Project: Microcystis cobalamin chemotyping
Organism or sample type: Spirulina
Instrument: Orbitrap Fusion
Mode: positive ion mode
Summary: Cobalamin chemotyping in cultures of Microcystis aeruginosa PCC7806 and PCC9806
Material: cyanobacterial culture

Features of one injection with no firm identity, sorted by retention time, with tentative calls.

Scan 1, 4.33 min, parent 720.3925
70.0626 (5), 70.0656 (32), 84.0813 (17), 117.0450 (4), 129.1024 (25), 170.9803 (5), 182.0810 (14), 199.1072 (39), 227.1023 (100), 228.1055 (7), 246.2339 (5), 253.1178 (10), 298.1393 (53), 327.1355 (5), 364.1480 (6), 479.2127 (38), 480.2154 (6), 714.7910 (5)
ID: Likely formula C34H53N7O10 ([M+H]+, ion C34H54N7O10+).
Fragment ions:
- 327.1355 C19H15N6+
- 298.1393 C13H20N3O5+
- 253.1178 C12H17N2O4+
- 227.1023 C10H15N2O4+
- 199.1072 C9H15N2O3+
- 182.0810 C9H12NO3+
- 129.1024 C6H13N2O+
- 117.0450 C7H5N2+
- 84.0813 C5H10N+
- 70.0656 C4H8N+

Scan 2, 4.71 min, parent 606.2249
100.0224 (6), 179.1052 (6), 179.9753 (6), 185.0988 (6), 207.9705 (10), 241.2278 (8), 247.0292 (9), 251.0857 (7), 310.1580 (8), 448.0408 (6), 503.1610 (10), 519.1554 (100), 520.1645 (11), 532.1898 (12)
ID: Ion formula probably C35H33ClN5O3+.

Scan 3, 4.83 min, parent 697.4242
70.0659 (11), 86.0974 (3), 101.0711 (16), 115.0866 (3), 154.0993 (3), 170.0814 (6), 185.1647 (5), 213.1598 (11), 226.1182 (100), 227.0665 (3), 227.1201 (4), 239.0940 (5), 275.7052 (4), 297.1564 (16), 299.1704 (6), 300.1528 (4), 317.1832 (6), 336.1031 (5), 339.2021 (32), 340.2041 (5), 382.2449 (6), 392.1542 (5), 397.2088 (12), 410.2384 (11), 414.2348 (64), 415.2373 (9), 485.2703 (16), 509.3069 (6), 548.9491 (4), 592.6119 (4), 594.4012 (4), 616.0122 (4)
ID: Ion formula probably C32H57N8O9+.
Fragment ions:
- 509.3069 C24H41N6O6+ (loss of C8H16N2O3)
- 414.2348 C18H32N5O6+
- 410.2384 C18H36NO9+
- 397.2088 C18H29N4O6+
- 382.2449 C18H32N5O4+
- 336.1031 C11H18N3O9+
- 317.1832 C14H21N8O+
- 299.1704 C12H27O8+
- 226.1182 C10H16N3O3+
- 213.1598 C11H21N2O2+
- 185.1647 C10H21N2O+
- 170.0814 C8H12NO3+
- 101.0711 C4H9N2O+
- 70.0659 C4H8N+

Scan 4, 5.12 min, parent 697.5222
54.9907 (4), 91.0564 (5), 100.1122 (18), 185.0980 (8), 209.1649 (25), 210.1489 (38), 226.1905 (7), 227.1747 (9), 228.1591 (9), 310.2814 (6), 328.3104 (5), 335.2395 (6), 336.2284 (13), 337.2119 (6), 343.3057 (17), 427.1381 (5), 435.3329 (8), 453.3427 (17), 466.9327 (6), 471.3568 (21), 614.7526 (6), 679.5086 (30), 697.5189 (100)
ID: [M+H]+ of C36H68N6O7; best candidate, uncertain: NCCCCCCNC(=O)CCCCC(=O)NCCCCCCNC(=O)CCCCC(=O)NCCCCCCNC(=O)CCCCC(=O)O.
Fragment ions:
- 697.5189 C36H69N6O7+ precursor
- 453.3427 C24H45N4O4+
- 337.2119 C18H29N2O4+
- 336.2284 C18H30N3O3+
- 335.2395 C13H31N6O4+
- 228.1591 C12H22NO3+
- 227.1747 C12H23N2O2+
- 210.1489 C12H20NO2+
- 209.1649 C12H21N2O+
- 100.1122 C6H14N+
Possible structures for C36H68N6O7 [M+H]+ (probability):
- NCCCCCCNC(=O)CCCCC(=O)NCCCCCCNC(=O)CCCCC(=O)NCCCCCCNC(=O)CCCCC(=O)O 0.63
- none of these 0.37

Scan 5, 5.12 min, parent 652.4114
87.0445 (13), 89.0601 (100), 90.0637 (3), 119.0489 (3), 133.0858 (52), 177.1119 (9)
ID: [M+NH4]+ of C28H58O15, probably HO-PEG14-OH, OCCOCCOCCOCCOCCOCCOCCOCCOCCOCCOCCOCCOCCOCCO.
Fragment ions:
- 177.1119 C8H17O4+ (*CCOCCOCCOCCO)
- 133.0858 C6H13O3+ (*CCOCCOCCO)
- 89.0601 C4H9O2+ (*CCOCCO)
- 87.0445 C4H7O2+
Possible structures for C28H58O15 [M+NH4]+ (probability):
- HO-PEG14-OH, OCCOCCOCCOCCOCCOCCOCCOCCOCCOCCOCCOCCOCCOCCO 0.84
- none of these 0.16

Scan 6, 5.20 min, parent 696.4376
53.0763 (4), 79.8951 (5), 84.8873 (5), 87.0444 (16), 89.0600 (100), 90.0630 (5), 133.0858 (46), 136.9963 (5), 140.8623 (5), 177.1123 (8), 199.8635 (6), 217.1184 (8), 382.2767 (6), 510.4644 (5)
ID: [M+NH4]+ of C30H62O16, probably HO-PEG15-OH, OCCOCCOCCOCCOCCOCCOCCOCCOCCOCCOCCOCCOCCOCCOCCO.
Fragment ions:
- 177.1123 C8H17O4+ (*CCOCCOCCOCCO)
- 133.0858 C6H13O3+ (*CCOCCOCCO)
- 89.0600 C4H9O2+ (*CCOCCO)
- 87.0444 C4H7O2+
Possible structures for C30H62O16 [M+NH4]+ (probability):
- HO-PEG15-OH, OCCOCCOCCOCCOCCOCCOCCOCCOCCOCCOCCOCCOCCOCCOCCO 0.86
- none of these 0.14

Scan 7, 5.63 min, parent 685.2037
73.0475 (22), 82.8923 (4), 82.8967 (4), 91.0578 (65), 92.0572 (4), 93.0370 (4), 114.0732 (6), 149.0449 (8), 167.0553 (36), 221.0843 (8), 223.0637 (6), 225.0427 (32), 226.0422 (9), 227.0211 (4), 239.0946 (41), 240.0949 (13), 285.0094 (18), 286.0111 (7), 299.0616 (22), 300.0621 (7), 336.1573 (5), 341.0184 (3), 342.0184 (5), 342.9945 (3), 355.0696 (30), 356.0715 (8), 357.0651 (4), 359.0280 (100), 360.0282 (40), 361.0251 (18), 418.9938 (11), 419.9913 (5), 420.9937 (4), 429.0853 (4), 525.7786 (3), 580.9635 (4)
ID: Likely siloxane background ion. A better scan would help confirm this.

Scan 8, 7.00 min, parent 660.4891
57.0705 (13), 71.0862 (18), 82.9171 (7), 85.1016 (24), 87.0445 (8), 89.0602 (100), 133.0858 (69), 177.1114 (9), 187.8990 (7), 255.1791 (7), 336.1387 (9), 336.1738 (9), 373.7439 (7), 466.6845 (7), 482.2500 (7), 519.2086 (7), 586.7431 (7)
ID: Tentatively CCCCCCCCCCOCCOCCOCCOCCOCCOCCOCCOCCOCCOCCOCCO or a related isomer (C32H66O12, [M+NH4]+).
Fragment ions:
- 177.1114 C8H17O4+
- 133.0858 C6H13O3+
- 89.0602 C4H9O2+
- 87.0445 C4H7O2+
- 85.1016 C6H13+
- 71.0862 C5H11+
- 57.0705 C4H9+
Possible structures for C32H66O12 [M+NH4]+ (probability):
- CCCCCCCCCCOCCOCCOCCOCCOCCOCCOCCOCCOCCOCCOCCO 0.58
- none of these 0.42

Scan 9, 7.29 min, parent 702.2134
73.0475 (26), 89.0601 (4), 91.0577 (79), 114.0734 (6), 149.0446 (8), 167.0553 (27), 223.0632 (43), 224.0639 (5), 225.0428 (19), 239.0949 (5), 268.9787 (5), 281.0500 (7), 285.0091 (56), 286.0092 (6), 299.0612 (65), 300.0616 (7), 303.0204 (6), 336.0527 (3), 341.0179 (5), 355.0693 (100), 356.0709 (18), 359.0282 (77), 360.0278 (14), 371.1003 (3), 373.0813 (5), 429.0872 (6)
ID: Likely siloxane background ion.

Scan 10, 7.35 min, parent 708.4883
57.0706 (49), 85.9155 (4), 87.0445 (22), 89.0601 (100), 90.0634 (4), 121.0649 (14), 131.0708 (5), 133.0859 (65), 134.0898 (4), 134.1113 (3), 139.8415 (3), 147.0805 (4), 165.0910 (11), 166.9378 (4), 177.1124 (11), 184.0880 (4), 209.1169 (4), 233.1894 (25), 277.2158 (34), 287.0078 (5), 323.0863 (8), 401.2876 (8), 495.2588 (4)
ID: [M+NH4]+ of C36H66O12, probably Octoxynol-11, CC(C)(C)CC(C)(C)c1ccc(OCCOCCOCCOCCOCCOCCOCCOCCOCCOCCOCCO)cc1. A better scan would help confirm this.
Fragment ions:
- 277.2158 C18H29O2+ (*CCOCCOc1ccc(C(C)(C)CC(C)(C)C)cc1)
- 233.1894 C16H25O+ (*CCOc1ccc(C(C)(C)CC(C)(C)C)cc1)
- 177.1124 C8H17O4+ (*CCOCCOCCOCCO)
- 165.0910 C10H13O2+
- 133.0859 C6H13O3+ (*CCOCCOCCO)
- 131.0708 C6H11O3+
- 121.0649 C8H9O+
- 89.0601 C4H9O2+ (*CCOCCO)
- 87.0445 C4H7O2+
- 57.0706 C4H9+ (*C(C)(C)C)
Possible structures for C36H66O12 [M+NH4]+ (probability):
- Octoxynol-11, CC(C)(C)CC(C)(C)c1ccc(OCCOCCOCCOCCOCCOCCOCCOCCOCCOCCOCCO)cc1 0.70
- CCCCCCCCc1ccc(OCCOCCOCCOCCOCCOCCOCCOCCOCCOCCOCCO)cc1 0.03
- none of these 0.27

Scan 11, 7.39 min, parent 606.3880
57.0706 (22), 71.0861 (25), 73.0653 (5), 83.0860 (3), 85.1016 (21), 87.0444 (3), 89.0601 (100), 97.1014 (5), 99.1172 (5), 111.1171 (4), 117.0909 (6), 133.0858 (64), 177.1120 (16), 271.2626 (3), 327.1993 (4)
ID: Tentatively CCCCCCCCCCCCCOCCOCCOCCOCCOCCOCCOCCOS(=O)(=O)O or a related isomer (C27H56O11S, [M+NH4]+). Class: Organic sulfuric acids and derivatives.
Fragment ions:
- 327.1993 C18H31O3S+
- 177.1120 C8H17O4+
- 133.0858 C6H13O3+
- 117.0909 C6H13O2+
- 99.1172 C7H15+
- 97.1014 C7H13+
- 89.0601 C4H9O2+
- 85.1016 C6H13+
- 73.0653 C4H9O+
- 71.0861 C5H11+
- 57.0706 C4H9+
Possible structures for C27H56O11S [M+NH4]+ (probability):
- CCCCCCCCCCCCCOCCOCCOCCOCCOCCOCCOCCOS(=O)(=O)O 0.64
- none of these 0.36

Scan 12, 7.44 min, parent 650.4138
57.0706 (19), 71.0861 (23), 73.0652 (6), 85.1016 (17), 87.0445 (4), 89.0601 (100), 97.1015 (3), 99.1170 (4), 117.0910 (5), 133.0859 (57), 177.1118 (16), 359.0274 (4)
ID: Likely formula C29H60O12S ([M+NH4]+, ion C29H64NO12S+).
Fragment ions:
- 177.1118 C8H17O4+
- 133.0859 C6H13O3+
- 117.0910 C6H13O2+
- 99.1170 C7H15+
- 89.0601 C4H9O2+
- 87.0445 C4H7O2+
- 85.1016 C6H13+
- 73.0652 C4H9O+
- 71.0861 C5H11+
- 57.0706 C4H9+
Possible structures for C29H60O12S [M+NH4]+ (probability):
- CCCCCCCCCCCCCOCCOCCOCCOCCOCCOCCOCCOCCOS(=O)(=O)O 0.48
- none of these 0.52

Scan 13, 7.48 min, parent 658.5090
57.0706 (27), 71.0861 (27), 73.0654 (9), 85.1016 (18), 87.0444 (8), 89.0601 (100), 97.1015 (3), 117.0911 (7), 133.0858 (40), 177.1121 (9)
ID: Tentatively C13-Alcohol-10-ethoxylate, CCCCCCCCCCCCCOCCOCCOCCOCCOCCOCCOCCOCCOCCOCCO or a related isomer (C33H68O11, [M+NH4]+). Class: Organooxygen compounds.
Fragment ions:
- 177.1121 C8H17O4+
- 133.0858 C6H13O3+
- 117.0911 C6H13O2+
- 89.0601 C4H9O2+
- 87.0444 C4H7O2+
- 85.1016 C6H13+
- 73.0654 C4H9O+
- 71.0861 C5H11+
- 57.0706 C4H9+
Possible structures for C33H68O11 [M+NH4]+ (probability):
- C13-Alcohol-10-ethoxylate, CCCCCCCCCCCCCOCCOCCOCCOCCOCCOCCOCCOCCOCCOCCO 0.38
- CC(C)CCCCCCCCCCOCCOCCOCCOCCOCCOCCOCCOCCOCCOCCO 0.04
- none of these 0.58

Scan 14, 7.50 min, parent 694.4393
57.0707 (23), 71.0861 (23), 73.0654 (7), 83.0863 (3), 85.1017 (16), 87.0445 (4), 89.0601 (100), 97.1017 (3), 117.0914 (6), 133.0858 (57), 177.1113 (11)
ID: Tentatively CCCCCCCCCCCCCOCCOCCOCCOCCOCCOCCOCCOCCOCCOS(=O)(=O)O or a related isomer (C31H64O13S, [M+NH4]+). Class: Organic sulfuric acids and derivatives.
Fragment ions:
- 177.1113 C8H17O4+
- 133.0858 C6H13O3+
- 117.0914 C6H13O2+
- 89.0601 C4H9O2+
- 87.0445 C4H7O2+
- 85.1017 C6H13+
- 73.0654 C4H9O+
- 71.0861 C5H11+
- 57.0707 C4H9+
Possible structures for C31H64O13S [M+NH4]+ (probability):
- CCCCCCCCCCCCCOCCOCCOCCOCCOCCOCCOCCOCCOCCOS(=O)(=O)O 0.53
- none of these 0.47

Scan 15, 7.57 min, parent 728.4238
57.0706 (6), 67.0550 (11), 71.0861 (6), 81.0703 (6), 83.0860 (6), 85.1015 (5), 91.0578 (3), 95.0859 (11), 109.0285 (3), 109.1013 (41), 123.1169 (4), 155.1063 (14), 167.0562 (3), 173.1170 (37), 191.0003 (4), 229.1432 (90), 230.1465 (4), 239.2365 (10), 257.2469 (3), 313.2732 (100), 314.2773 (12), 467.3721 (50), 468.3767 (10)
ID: A weak lead: SQDG 25:1;O, C34H62O13S, [M+NH4]+.
Fragment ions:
- 313.2732 C19H37O3+
- 239.2365 C16H31O+
- 229.1432 C12H21O4+
- 191.0003 C6H7O5S+
- 173.1170 C9H17O3+
- 155.1063 C9H15O2+
- 123.1169 C9H15+
- 109.1013 C8H13+
- 95.0859 C7H11+
- 85.1015 C6H13+
- 83.0860 C6H11+
- 81.0703 C6H9+
- 71.0861 C5H11+
- 67.0550 C5H7+
- 57.0706 C4H9+

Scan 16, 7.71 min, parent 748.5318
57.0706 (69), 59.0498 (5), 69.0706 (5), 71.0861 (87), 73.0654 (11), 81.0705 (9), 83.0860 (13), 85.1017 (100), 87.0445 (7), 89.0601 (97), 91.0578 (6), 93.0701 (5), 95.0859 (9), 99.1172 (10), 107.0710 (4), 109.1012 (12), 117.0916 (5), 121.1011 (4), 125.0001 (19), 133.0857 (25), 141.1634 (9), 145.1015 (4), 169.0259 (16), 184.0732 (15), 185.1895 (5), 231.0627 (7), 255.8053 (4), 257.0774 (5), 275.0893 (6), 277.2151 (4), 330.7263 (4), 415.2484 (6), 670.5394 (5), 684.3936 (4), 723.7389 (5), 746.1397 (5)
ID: [M+NH4]+ of C36H75O12P; probably CCCCCCCCCCOCCOCCOCCOCCOP(=O)(O)OCCOCCOCCOCCOCCCCCCCCCC or a near isomer. Class: Organic phosphoric acids and derivatives.
Fragment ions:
- 670.5394 C35H77NO8P+ (loss of CH2O4)
- 275.0893 C8H20O8P+
- 231.0627 C6H16O7P+
- 185.1895 C12H25O+
- 184.0732 C5H15NO4P+
- 169.0259 C4H10O5P+
- 145.1015 C11H13+
- 141.1634 C10H21+
- 133.0857 C6H13O3+
- 125.0001 C2H6O4P+
- 121.1011 C9H13+
- 117.0916 C6H13O2+
- 109.1012 C8H13+
- 107.0710 C4H11O3+
- 99.1172 C7H15+
- 95.0859 C7H11+
- 93.0701 C7H9+
- 89.0601 C4H9O2+
- 87.0445 C4H7O2+
- 85.1017 C6H13+
- 83.0860 C6H11+
- 81.0705 C6H9+
- 73.0654 C4H9O+
- 71.0861 C5H11+
- 69.0706 C5H9+
- 59.0498 C3H7O+
- 57.0706 C4H9+
Possible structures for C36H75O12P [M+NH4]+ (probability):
- CCCCCCCCCCOCCOCCOCCOCCOP(=O)(O)OCCOCCOCCOCCOCCCCCCCCCC 0.71
- none of these 0.29
